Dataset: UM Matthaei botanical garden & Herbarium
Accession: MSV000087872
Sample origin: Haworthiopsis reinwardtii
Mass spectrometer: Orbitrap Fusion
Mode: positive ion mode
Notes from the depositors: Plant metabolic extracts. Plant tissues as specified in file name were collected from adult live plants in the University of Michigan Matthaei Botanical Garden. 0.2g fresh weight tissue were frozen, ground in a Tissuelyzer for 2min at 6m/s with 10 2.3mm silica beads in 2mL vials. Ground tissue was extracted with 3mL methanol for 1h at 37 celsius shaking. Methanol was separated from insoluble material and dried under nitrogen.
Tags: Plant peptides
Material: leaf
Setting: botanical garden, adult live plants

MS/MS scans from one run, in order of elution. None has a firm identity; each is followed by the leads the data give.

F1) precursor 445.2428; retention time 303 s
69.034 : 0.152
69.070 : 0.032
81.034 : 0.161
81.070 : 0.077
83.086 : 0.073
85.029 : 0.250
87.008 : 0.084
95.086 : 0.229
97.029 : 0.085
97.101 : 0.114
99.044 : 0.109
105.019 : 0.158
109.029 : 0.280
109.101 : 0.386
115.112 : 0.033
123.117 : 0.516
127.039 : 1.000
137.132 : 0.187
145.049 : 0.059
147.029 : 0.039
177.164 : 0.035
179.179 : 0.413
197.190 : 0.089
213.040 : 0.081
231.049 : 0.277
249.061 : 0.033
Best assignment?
Fragment formulas: 231.049 C9H11O7+, 179.179 C13H23+, 127.039 C6H7O3+, 123.117 C9H15+, 109.101 C8H13+, 109.029 C6H5O2+. C22H37O9+; most likely C22H36O9 as [M+H]+. No structure assigned.

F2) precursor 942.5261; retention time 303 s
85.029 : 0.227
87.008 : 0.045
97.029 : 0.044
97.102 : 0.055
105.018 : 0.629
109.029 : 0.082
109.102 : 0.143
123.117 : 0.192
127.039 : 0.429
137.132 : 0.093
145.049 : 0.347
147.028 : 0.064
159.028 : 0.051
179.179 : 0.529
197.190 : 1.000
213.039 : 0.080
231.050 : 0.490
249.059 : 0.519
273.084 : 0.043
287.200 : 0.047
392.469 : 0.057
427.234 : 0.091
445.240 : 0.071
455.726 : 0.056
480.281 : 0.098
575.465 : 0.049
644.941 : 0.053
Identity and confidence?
Fragments: 249.059 C9H13O8+, 231.050 C9H11O7+, 197.190 C13H25O+, 179.179 C13H23+, 127.039 C6H7O3+, 105.018 C3H5O4+. Best ion formula, uncertain: C44H80NO20+.

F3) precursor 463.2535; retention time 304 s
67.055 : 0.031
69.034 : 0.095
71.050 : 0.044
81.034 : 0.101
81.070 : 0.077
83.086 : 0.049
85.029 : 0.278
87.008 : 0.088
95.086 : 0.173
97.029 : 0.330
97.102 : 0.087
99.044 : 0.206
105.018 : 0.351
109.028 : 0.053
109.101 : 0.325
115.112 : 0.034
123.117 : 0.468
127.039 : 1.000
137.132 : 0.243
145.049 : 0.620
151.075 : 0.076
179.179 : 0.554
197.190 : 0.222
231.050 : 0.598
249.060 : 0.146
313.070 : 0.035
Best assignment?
C22H39O10+; most likely C22H38O10 as [M+H]+. No structure assigned.

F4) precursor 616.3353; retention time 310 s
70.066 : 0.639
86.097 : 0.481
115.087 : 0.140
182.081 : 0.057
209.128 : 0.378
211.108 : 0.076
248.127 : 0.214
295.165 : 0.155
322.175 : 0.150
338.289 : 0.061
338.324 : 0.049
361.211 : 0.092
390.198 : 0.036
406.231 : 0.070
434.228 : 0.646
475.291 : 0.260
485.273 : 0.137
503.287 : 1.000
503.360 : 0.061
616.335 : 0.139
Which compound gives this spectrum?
By mass alone: 115.087 C5H11N2O+, 86.097 C5H12N+, 70.066 C4H8N+. Commonly read as 86.097 (leucine or isoleucine immonium), 70.066 (proline immonium), though other structures fit.

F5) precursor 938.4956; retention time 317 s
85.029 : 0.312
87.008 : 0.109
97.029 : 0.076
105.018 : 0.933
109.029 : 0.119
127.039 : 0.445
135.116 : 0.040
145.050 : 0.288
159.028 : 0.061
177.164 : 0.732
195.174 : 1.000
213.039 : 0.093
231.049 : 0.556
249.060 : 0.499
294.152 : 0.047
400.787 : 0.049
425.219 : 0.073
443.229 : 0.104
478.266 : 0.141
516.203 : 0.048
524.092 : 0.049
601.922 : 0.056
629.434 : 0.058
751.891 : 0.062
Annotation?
Fragments: 231.049 C9H11O7+, 195.174 C13H23O+, 177.164 C13H21+, 105.018 C3H5O4+. Best ion formula, uncertain: C44H76NO20+.

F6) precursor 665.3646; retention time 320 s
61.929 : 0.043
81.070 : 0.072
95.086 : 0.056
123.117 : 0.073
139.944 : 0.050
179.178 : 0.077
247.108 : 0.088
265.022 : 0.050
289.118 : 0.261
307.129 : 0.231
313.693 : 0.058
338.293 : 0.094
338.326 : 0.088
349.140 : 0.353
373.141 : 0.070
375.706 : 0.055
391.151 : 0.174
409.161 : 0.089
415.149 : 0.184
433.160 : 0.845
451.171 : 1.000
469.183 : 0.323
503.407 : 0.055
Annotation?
Candidate ion formulas, none certain: C34H53N2O11+ (84% of fragment height). By mass alone: 123.117 C9H15+, 95.086 C7H11+, 81.070 C6H9+.

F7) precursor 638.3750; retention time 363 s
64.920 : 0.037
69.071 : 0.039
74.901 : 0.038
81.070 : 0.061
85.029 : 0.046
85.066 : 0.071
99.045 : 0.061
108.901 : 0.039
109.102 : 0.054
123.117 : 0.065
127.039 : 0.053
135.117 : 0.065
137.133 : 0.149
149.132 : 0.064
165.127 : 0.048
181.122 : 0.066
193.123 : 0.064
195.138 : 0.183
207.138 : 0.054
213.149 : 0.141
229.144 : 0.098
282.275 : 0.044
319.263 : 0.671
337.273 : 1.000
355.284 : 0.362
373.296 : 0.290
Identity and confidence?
Candidate ion formulas, none certain: C30H56NO13+ (100% of fragment height). The first would be C30H52O13 as [M+NH4]+. Under C30H56NO13+: assigned ions: 355.284 C21H39O4+, 337.273 C21H37O3+, 319.263 C21H35O2+.

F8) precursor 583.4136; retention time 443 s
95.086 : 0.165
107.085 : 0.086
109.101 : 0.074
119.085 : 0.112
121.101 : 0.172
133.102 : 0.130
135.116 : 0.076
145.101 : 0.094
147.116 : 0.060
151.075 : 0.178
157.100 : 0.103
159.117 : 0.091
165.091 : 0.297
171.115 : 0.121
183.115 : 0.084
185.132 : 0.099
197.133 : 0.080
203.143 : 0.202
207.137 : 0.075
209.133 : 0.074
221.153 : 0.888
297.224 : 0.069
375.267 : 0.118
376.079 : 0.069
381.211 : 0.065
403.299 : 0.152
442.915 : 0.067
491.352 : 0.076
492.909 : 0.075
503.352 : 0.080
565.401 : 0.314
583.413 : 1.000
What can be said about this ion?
Peaks explained: 221.153 C14H21O2+, 203.143 C14H19O+, 165.091 C10H13O2+, 151.075 C9H11O2+. C40H55O3+; most likely C40H54O3 as [M+H]+. No structure assigned. Likely class: Prenol lipids.

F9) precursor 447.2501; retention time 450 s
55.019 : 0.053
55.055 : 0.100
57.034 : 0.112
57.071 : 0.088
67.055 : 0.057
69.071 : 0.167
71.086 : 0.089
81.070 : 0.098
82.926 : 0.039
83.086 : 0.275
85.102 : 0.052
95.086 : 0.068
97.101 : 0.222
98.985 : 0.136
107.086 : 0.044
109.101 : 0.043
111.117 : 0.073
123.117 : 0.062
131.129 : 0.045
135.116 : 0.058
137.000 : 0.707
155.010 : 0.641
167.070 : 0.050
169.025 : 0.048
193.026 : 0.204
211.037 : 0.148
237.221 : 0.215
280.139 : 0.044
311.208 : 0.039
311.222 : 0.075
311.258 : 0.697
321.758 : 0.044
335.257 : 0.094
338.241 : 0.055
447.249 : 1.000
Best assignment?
Assigned ions: 311.258 C19H35O3+, 155.010 C3H8O5P+, 137.000 C3H6O4P+. Best ion formula, uncertain: C22H40O7P+. Likely class: Glycerophospholipids.
